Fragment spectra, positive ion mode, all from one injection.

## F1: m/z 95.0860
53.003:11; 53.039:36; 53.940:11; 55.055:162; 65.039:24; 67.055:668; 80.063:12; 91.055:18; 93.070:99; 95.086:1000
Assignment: Neutral losses: C2H4 to 67.055. Small ions: 93.070 C7H9+, 67.055 C5H7+. Eluted at 3.7 min.

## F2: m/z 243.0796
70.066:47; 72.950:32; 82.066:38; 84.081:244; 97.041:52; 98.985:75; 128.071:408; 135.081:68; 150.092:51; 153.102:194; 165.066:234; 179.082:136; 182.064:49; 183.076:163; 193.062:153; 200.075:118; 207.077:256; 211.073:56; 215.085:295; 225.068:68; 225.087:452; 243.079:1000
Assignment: Neutral losses: CO to 215.085, HNCO to 200.075. Small ions: 153.102 C8H13N2O+, 128.071 C6H10NO2+, 84.081 C5H10N+. Possible markers: 84.081 (lysine or pipecolate immonium). Eluted at 3.8 min.

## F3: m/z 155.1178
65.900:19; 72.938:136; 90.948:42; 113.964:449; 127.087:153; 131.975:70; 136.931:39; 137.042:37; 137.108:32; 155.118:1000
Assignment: Neutral losses: C2H4 to 127.087. Best ion formula, uncertain: C8H15N2O+. This scan alone may not settle the call. Eluted at 3.7 min.

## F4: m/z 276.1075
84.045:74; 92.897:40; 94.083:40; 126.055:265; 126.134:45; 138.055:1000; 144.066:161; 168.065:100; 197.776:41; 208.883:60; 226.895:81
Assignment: Neutral losses: C5H8O4 to 144.066. Assigned ions: 168.065 C8H10NO3+, 144.066 C6H10NO3+, 138.055 C7H8NO2+, 126.055 C6H8NO2+, 84.045 C4H6NO+. Likely N-Acetylmuramic Acid, CC(=O)NC1C(O)OC(CO)C(O)C1OC(C)C(=O)O or a close isomer (C11H19NO8, [M+H-H2O]+). Class: Organooxygen compounds. Eluted at 3.8 min.
Possible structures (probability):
- N-Acetylmuramic Acid, CC(=O)NC1C(O)OC(CO)C(O)C1OC(C)C(=O)O as [M+H-H2O]+, p=0.37
- CC(O)=NC1C2OCC(O2)C(O)C1OC(C)C(=O)O as [M+H]+, p=0.13
- none of these, p=0.50

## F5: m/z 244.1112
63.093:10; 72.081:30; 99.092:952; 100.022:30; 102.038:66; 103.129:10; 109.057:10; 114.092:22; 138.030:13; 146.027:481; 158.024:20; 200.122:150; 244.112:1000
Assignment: Neutral losses: CO2 to 200.122. Fragments: 146.027 C5H8NO2S+, 99.092 C5H11N2+. Best ion formula, uncertain: C10H18N3O2S+. Eluted at 3.9 min.

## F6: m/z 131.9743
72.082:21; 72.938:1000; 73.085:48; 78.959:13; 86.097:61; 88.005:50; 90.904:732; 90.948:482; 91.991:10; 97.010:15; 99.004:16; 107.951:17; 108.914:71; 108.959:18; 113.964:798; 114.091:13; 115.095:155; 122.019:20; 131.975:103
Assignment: Likely inorganic or metal-containing ion. Eluted at 3.8 min.

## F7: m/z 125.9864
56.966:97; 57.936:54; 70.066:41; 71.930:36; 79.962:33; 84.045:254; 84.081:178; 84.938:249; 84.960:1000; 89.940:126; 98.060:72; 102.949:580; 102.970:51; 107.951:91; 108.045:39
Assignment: Likely inorganic or metal-containing ion. Eluted at 3.7 min.

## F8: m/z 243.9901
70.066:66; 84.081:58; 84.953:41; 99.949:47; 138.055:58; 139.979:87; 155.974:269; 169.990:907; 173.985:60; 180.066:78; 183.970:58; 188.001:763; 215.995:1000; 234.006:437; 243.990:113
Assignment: Neutral losses: CO to 215.995, C2H2O3 to 169.990. Eluted at 3.8 min.

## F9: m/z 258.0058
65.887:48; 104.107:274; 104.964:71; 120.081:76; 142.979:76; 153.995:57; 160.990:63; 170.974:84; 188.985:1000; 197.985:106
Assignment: Likely inorganic or metal-containing ion. Eluted at 3.7 min.

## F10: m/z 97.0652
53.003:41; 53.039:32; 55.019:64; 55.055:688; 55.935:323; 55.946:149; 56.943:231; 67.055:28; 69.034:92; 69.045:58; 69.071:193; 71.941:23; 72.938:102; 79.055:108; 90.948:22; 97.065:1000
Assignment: Neutral losses: H2O to 79.055, CO to 69.071, C2H4 to 69.034, C2H2O to 55.055. Assigned ions: 79.055 C6H7+, 69.071 C5H9+, 69.034 C4H5O+, 55.055 C4H7+, 55.019 C3H3O+, 53.003 C3HO+. Best ion formula, uncertain: C6H9O+. Eluted at 3.8 min.

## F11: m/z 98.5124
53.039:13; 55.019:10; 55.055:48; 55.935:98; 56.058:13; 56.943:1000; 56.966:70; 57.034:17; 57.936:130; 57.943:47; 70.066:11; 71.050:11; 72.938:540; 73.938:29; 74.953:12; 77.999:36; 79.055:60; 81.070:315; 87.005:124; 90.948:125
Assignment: Not annotated. Eluted at 3.7 min.

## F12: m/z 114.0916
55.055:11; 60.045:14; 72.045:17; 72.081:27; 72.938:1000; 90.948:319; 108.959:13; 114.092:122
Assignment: Best ion formula, uncertain: C6H12NO+. May be an in-source fragment. Much of the strong signal is not assigned to this ion. Eluted at 3.8 min.

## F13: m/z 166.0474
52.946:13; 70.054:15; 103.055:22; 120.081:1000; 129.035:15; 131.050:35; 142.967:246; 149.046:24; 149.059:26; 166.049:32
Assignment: Best ion formula, uncertain: C6H9NNaO3+. Another ion of the same compound would help confirm this. Much of the strong signal is not assigned to this ion. Eluted at 3.8 min.

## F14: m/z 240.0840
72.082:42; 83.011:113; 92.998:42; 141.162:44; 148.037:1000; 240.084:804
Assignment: Formula candidates: C9H15NNaO5+, score 0.12. Eluted at 3.8 min.

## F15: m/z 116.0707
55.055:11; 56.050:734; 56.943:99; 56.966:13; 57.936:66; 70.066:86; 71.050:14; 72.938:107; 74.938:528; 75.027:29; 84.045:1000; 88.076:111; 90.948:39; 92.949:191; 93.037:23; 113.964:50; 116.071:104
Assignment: Neutral losses: CO to 88.076, CH4O to 84.045, C2H4O2 to 56.050. Assigned ions: 88.076 C4H10NO+, 84.045 C4H6NO+, 70.066 C4H8N+, 56.050 C3H6N+. Ion C5H10NO2+, likely [M+H]+ of C5H9NO2; structure open. Eluted at 3.8 min.

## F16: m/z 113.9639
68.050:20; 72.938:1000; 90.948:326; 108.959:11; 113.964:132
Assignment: Probably not a sample metabolite as such: iron adduct ion, FeC2H4NO+. This scan alone may not settle the call. Eluted at 3.8 min.

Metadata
Organism or sample type: Caenorhabditis elegans
Mass spectrometer: Q Exactive HF
Genotype: wild type (N2)
Material: worm body (endo-metabolome)
Method: MS2 acquisition: top5
Project: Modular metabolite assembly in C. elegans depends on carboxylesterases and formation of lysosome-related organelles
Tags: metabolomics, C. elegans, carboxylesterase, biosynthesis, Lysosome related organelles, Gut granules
